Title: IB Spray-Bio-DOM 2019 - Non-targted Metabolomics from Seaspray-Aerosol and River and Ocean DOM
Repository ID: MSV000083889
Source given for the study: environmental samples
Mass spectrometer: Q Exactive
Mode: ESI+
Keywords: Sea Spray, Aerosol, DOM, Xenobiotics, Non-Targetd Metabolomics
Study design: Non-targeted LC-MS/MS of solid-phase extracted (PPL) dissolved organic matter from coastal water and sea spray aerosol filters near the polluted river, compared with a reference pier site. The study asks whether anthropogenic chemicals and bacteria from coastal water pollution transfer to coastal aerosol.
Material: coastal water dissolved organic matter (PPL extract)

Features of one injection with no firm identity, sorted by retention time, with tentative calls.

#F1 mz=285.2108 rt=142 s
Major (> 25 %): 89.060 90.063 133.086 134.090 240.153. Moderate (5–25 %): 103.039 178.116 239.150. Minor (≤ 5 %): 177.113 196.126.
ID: Ion formula C12H30NO6+; adduct and structure open. The selected precursor is its M+1 isotope peak.

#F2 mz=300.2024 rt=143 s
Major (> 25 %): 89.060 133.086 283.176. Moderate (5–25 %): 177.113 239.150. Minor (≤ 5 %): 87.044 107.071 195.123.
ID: [M+NH4]+ of C12H26O7, probably Hexaethylene glycol, OCCOCCOCCOCCOCCOCCO. Likely class: Organooxygen compounds.
Peaks:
  89.060 = C4H9O2+ (piece *CCOCCO)
  239.150 = C10H23O6+ (piece *OCCOCCOCCOCCOCCO)
  283.176 = C12H27O7+
Chance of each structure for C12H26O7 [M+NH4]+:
  Hexaethylene glycol, OCCOCCOCCOCCOCCOCCO (77%)
  something else (23%)

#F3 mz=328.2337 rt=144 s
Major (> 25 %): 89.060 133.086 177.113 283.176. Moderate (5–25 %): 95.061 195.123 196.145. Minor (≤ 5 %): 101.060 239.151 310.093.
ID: [M+NH4]+ of C14H30O7; best candidate, uncertain: CCOCCOCCOCCOCCOCCOCCO. Likely class: Organooxygen compounds.
Peaks:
  89.060 = C4H9O2+
  177.113 = C8H17O4+
  195.123 = C8H19O5+
  283.176 = C12H27O7+
Chance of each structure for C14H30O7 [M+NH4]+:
  CCOCCOCCOCCOCCOCCOCCO (61%)
  something else (39%)

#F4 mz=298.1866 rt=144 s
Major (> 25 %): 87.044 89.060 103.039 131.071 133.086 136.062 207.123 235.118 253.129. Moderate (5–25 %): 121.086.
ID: C12H28NO7+; most likely C12H24O7 as [M+NH4]+. No structure assigned.
Peaks:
  87.044 = C4H7O2+
  89.060 = C4H9O2+
  103.039 = C4H7O3+
  121.086 = C5H13O3+
  131.071 = C6H11O3+
  207.123 = C9H19O5+
  235.118 = C10H19O6+
  253.129 = C10H21O7+
Chance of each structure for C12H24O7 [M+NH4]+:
  CCOC(=O)COCCOCCOCCOCCO (26%)
  something else (74%)

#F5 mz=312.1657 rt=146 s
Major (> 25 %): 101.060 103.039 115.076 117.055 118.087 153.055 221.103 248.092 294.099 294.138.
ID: Tentative composition C12H26NO8+. This scan alone may not settle the call.
Peaks:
  101.060 = C5H9O2+
  103.039 = C4H7O3+
  115.076 = C6H11O2+
  117.055 = C5H9O3+
  153.055 = C8H9O3+
  221.103 = C9H17O6+

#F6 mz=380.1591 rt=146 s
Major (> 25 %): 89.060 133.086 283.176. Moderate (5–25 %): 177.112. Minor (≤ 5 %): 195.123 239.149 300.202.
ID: [M+NH4]+ of C12H26O10S; best candidate, uncertain: O=S(=O)(O)OCCOCCOCCOCCOCCOCCO. Likely class: Organic sulfuric acids and derivatives.
Peaks:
  89.060 = C4H9O2+
  177.112 = C8H17O4+
  283.176 = C12H27O7+
Chance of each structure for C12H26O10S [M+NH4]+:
  O=S(=O)(O)OCCOCCOCCOCCOCCOCCO (63%)
  something else (37%)

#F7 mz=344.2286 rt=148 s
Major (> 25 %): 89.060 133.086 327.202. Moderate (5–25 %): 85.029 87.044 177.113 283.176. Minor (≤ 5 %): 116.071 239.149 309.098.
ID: [M+NH4]+ of C14H30O8; best candidate, uncertain: heptaethylene glycol, OCCOCCOCCOCCOCCOCCOCCO. Likely class: Organooxygen compounds.
Peaks:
  85.029 = C4H5O2+
  87.044 = C4H7O2+
  89.060 = C4H9O2+
  177.113 = C8H17O4+
  283.176 = C12H27O7+
  327.202 = C14H31O8+
Chance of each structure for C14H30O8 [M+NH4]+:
  heptaethylene glycol, OCCOCCOCCOCCOCCOCCOCCO (55%)
  something else (45%)

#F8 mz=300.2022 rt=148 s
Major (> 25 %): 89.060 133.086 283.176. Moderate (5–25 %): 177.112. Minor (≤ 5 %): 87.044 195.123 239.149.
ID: [M+NH4]+ of C12H26O7, probably Hexaethylene glycol, OCCOCCOCCOCCOCCOCCO. Likely class: Organooxygen compounds.
Peaks:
  89.060 = C4H9O2+ (piece *CCOCCO)
  283.176 = C12H27O7+
Chance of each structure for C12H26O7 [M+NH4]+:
  Hexaethylene glycol, OCCOCCOCCOCCOCCOCCO (77%)
  something else (23%)
